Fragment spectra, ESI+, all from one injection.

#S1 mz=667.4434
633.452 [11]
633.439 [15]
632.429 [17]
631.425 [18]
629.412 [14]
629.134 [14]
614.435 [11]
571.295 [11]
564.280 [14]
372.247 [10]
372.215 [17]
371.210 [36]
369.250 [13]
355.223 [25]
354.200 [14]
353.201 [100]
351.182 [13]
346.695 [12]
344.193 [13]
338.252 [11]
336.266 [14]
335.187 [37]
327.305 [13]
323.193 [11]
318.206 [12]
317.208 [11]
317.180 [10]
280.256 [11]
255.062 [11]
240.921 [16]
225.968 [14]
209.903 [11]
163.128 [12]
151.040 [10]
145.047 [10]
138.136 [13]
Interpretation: Neutral losses: H2S to 633.452, 2 H2O to 631.425. Retention time: 358 s.

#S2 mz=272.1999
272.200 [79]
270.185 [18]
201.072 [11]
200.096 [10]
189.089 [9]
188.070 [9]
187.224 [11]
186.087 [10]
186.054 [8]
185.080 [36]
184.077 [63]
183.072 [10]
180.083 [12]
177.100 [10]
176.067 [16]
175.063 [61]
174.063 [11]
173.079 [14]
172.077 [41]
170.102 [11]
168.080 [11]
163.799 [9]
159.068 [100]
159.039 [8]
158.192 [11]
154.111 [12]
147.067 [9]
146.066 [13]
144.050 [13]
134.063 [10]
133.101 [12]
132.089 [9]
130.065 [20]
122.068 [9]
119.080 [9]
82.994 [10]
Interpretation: Small ions: 130.065 C9H8N+. Often a marker: 130.065 (indole methylene); isomers are possible. Retention time: 392 s.

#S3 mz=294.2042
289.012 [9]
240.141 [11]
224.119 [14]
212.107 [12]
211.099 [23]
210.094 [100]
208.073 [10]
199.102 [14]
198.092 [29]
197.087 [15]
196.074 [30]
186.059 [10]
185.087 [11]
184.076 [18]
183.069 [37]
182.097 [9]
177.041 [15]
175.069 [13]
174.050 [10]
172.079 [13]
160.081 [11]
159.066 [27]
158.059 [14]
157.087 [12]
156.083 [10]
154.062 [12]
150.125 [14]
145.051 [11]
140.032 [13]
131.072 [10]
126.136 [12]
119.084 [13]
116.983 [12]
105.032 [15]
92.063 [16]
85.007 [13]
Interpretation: Best ion formula, uncertain: C15H29NNaO3+. Another ion of the same compound would help confirm this. Some main peaks are unassigned, so the spectrum may be mixed. Retention time: 410 s.

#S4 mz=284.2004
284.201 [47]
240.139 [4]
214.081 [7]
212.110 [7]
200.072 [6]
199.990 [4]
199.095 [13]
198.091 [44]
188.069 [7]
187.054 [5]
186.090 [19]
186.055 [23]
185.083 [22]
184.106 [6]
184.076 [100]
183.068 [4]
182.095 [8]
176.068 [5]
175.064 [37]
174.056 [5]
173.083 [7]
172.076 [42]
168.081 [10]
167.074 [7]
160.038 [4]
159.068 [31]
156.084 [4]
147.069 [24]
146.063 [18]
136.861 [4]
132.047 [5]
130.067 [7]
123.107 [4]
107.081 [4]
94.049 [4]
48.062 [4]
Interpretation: Tentative formulas, best first: C19H26NO+, score 0.75. If right, neutral C19H25NO, [M+H]+. Under C19H26NO+: fragment formulas: 198.091 C13H12NO+, 184.076 C12H10NO+, 172.076 C11H10NO+. Retention time: 397 s.

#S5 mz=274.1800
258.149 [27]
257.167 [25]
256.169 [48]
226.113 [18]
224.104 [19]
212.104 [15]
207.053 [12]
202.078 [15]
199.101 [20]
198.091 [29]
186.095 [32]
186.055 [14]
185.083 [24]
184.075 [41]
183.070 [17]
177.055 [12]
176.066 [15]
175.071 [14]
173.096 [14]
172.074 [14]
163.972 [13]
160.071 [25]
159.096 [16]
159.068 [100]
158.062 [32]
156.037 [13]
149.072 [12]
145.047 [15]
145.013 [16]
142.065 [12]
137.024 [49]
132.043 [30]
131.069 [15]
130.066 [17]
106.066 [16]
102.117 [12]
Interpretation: Neutral losses: H2O to 256.169. Small ions: 142.065 C10H8N+, 106.066 C7H8N+. Retention time: 285 s.

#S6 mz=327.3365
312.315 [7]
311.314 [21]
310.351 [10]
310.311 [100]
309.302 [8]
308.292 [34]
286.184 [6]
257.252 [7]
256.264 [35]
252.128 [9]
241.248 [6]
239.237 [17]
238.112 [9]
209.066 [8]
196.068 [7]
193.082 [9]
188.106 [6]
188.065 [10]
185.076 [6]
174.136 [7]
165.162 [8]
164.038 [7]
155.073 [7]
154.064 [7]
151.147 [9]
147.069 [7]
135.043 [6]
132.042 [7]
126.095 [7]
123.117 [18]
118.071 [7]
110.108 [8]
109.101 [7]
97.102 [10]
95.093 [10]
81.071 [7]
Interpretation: Neutral losses: NH3 to 310.311. Fragment formulas: 310.311 C20H40NO+, 256.264 C16H34NO+, 239.237 C16H31O+, 151.147 C11H19+, 123.117 C9H15+, 97.102 C7H13+. Ion C20H43N2O+, likely [M+H]+ of C20H42N2O; structure open. Retention time: 406 s.
Possible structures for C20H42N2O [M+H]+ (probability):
palmitoylputrescine, CCCCCCCCCCCCCCCC(=O)NCCCCN: 0.14
N-(2-aminoethyl)octadecanamide, CCCCCCCCCCCCCCCCCC(=O)NCCN: 0.07
4-amino-N-hexadecylbutanamide, CCCCCCCCCCCCCCCCNC(=O)CCCN: 0.04
none of these: 0.75

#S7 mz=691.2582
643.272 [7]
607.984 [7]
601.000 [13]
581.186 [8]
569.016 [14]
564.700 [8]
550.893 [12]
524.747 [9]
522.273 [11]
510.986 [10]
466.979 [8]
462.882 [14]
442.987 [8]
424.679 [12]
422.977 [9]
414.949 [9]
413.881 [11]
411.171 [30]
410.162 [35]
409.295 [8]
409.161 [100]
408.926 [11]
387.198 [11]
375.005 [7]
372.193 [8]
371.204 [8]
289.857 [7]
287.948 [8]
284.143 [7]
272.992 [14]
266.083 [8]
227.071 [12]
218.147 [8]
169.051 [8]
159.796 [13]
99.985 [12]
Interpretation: Fragment formulas: 387.198 C17H32NaO8+, 227.071 C14H11O3+, 169.051 C8H9O4+. Best ion formula, uncertain: C32H44NaO15+. Retention time: 342 s.

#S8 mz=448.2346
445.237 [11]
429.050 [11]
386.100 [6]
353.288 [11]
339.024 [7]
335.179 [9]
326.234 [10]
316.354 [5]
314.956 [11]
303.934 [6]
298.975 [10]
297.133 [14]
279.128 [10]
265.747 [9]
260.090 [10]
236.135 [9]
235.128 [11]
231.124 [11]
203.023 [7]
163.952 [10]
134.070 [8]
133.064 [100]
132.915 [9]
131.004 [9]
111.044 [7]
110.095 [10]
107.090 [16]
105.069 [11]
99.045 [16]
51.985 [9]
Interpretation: Best ion formula, uncertain: C24H34NO7+. Another ion of the same compound would help confirm this. Retention time: 349 s.

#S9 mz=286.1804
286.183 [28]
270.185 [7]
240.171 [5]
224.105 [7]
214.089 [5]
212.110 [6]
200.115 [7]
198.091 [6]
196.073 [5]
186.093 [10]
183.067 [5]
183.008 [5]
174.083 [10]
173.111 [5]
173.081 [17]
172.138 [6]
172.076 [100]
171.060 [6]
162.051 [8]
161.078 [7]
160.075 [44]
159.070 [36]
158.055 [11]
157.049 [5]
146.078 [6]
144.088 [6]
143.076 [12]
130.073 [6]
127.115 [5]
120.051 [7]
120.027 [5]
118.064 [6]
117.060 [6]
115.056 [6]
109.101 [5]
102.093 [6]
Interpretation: Fragment formulas: 224.105 C15H14NO+, 186.093 C12H12NO+, 172.076 C11H10NO+, 160.075 C10H10NO+. Ion C18H24NO2+, likely [M+H]+ of C18H23NO2; structure open. Likely class: Quinolines and derivatives. Retention time: 300 s.

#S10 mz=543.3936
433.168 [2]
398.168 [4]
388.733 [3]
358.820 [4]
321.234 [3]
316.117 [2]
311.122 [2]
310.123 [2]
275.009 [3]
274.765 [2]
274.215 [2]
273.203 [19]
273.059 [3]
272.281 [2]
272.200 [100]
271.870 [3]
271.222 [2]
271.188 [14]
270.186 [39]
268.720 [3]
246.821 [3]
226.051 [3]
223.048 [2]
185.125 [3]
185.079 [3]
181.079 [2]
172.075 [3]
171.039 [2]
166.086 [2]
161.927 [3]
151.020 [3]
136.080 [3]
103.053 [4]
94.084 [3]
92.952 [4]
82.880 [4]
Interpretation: Main product ions: 272.200 C18H26NO+, 270.186 C18H24NO+. Best ion formula, uncertain: C36H51N2O2+. Retention time: 378 s.

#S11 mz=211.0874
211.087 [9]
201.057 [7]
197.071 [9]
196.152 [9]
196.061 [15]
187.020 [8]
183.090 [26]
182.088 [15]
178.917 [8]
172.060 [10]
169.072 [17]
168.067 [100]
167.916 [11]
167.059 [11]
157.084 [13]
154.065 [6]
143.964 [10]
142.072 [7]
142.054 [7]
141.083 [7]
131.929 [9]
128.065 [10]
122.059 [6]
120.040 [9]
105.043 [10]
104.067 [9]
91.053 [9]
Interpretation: Fragment formulas: 197.071 C12H9N2O+, 167.059 C11H7N2+. Ion C13H11N2O+, likely [M+H]+ of C13H10N2O; structure open. Retention time: 155 s.

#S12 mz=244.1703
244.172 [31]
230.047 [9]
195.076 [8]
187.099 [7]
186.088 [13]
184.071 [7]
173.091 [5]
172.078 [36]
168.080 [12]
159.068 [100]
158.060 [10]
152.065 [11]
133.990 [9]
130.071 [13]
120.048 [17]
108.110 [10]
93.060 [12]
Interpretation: Ion C16H22NO+, likely [M+H]+ of C16H21NO; structure open. Retention time: 344 s.

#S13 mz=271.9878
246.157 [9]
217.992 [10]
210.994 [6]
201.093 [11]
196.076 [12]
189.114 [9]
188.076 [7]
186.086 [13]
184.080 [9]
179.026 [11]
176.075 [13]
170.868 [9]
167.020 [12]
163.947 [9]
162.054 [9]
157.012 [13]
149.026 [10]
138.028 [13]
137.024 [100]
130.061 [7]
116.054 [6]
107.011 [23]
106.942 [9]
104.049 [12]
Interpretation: [M+H]+ of C11H7Cl2NO3; a weak lead is Pyoluteorin, O=C(c1cc(Cl)c(Cl)[nH]1)c1c(O)cccc1O or something close to it. Likely class: Organooxygen compounds. Retention time: 279 s.
Possible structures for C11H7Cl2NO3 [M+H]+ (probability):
Pyoluteorin, O=C(c1cc(Cl)c(Cl)[nH]1)c1c(O)cccc1O: 0.43
none of these: 0.57

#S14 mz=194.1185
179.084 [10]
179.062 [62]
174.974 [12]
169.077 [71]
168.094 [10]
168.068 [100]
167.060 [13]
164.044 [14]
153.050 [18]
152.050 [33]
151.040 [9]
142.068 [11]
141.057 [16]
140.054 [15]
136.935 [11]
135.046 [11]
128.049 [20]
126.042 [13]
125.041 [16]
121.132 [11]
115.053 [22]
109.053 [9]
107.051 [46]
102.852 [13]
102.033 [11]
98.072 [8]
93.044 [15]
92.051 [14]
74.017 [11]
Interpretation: Neutral losses: C3H9N to 135.046. Best ion formula, uncertain: C11H16NO2+. A better scan would help confirm this. Some main peaks are unassigned, so the spectrum may be mixed. Retention time: 272 s.

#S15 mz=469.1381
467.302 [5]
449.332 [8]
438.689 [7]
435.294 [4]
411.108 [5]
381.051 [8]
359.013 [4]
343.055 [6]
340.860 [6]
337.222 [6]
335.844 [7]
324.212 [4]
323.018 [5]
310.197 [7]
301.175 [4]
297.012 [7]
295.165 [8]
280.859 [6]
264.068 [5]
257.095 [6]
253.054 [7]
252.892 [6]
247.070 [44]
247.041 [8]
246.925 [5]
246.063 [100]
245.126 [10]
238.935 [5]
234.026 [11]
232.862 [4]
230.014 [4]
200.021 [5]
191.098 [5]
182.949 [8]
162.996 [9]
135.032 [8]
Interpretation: Tentatively phenazine-1-carboxamide, NC(=O)c1cccc2nc3ccccc3nc12 (C13H9N3O, [2M+Na]+). Another ion of the same compound would help confirm this. Retention time: 264 s.

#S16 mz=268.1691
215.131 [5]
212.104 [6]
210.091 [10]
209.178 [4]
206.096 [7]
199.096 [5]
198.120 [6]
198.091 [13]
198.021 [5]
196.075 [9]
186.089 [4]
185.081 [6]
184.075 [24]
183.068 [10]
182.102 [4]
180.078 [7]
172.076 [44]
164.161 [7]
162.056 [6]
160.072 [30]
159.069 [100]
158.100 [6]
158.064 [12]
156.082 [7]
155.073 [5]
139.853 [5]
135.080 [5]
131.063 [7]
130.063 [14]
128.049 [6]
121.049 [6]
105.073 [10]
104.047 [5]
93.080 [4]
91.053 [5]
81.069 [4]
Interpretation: Assigned ions: 210.091 C14H12NO+, 198.091 C13H12NO+, 196.075 C13H10NO+, 184.075 C12H10NO+, 172.076 C11H10NO+, 156.082 C11H10N+. Ion C18H22NO+, likely [M+H]+ of C18H21NO; structure open. Likely class: Quinolines and derivatives. Retention time: 326 s.
Possible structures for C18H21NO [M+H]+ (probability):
2-nona-3,6-dienyl-1H-quinolin-4-one, CCC=CCC=CCCc1cc(=O)c2ccccc2[nH]1: 0.30
none of these: 0.70

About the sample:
Study organism: Homo sapiens
Acquired on: maXis
Preparation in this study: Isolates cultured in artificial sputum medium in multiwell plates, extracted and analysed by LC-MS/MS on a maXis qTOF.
Material: culture
Medium: artificial sputum medium
Title: CF Strains ASM Media
MassIVE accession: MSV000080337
